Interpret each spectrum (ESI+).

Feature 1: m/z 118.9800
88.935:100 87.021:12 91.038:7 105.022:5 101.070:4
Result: Likely inorganic or metal-containing ion. A better scan would help confirm this. Elutes at 9.6 min.

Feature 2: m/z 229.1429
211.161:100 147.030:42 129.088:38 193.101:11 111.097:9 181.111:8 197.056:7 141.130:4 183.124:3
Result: Best ion formula, uncertain: C12H21O4+. A better scan would help confirm this. Much of the strong signal is not assigned to this ion. Elutes at 9.6 min.

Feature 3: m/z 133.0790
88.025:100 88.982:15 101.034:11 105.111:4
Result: Best ion formula, uncertain: C5H13N2S+. A better scan would help confirm this. Much of the strong signal is not assigned to this ion. Elutes at 9.6 min.

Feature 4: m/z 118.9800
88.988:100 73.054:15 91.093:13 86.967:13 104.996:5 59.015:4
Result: Likely inorganic or metal-containing ion. A better scan would help confirm this. Elutes at 9.6 min.

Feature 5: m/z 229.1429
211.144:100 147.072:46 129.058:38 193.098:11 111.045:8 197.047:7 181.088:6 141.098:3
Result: Best ion formula, uncertain: C12H21O4+. A better scan would help confirm this. Much of the strong signal is not assigned to this ion. Elutes at 9.6 min.

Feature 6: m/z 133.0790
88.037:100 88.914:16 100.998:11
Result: Best ion formula, uncertain: C5H13N2S+. A better scan would help confirm this. Much of the strong signal is not assigned to this ion. Elutes at 9.6 min.

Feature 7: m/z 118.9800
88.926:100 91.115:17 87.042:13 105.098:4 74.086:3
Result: Likely inorganic or metal-containing ion. A better scan would help confirm this. Elutes at 9.6 min.

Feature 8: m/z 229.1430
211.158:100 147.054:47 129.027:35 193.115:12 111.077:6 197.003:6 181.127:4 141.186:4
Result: Composition C12H21O4+; not identified further. A better scan would help confirm this. Much of the strong signal is not assigned to this ion. Elutes at 9.6 min.

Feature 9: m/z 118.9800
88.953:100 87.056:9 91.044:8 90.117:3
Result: Likely inorganic or metal-containing ion. A better scan would help confirm this. Elutes at 9.6 min.

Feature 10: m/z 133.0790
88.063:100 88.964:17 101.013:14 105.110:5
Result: Best ion formula, uncertain: C5H13N2S+. A better scan would help confirm this. Much of the strong signal is not assigned to this ion. Elutes at 9.6 min.

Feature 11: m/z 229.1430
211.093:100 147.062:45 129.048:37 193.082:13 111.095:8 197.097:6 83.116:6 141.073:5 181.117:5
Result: Composition C12H21O4+; not identified further. A better scan would help confirm this. Much of the strong signal is not assigned to this ion. Elutes at 9.6 min.

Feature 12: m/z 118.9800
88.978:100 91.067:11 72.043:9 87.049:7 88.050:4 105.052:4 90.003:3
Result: Likely inorganic or metal-containing ion. A better scan would help confirm this. Elutes at 9.6 min.

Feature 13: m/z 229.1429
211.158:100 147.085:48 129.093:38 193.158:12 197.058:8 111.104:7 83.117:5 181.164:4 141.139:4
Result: Best ion formula, uncertain: C12H21O4+. A better scan would help confirm this. Much of the strong signal is not assigned to this ion. Elutes at 9.6 min.

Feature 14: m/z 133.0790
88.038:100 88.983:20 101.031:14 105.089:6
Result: Best ion formula, uncertain: C5H13N2S+. A better scan would help confirm this. Much of the strong signal is not assigned to this ion. Elutes at 9.7 min.

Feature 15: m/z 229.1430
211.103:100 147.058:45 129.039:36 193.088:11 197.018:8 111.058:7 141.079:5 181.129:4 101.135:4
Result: Composition C12H21O4+; not identified further. A better scan would help confirm this. Much of the strong signal is not assigned to this ion. Elutes at 9.7 min.

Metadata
Species: Homo sapiens
Instrument: LTQ Orbitrap Velos (Thermo Scientific)
Material: maternal plasma
Data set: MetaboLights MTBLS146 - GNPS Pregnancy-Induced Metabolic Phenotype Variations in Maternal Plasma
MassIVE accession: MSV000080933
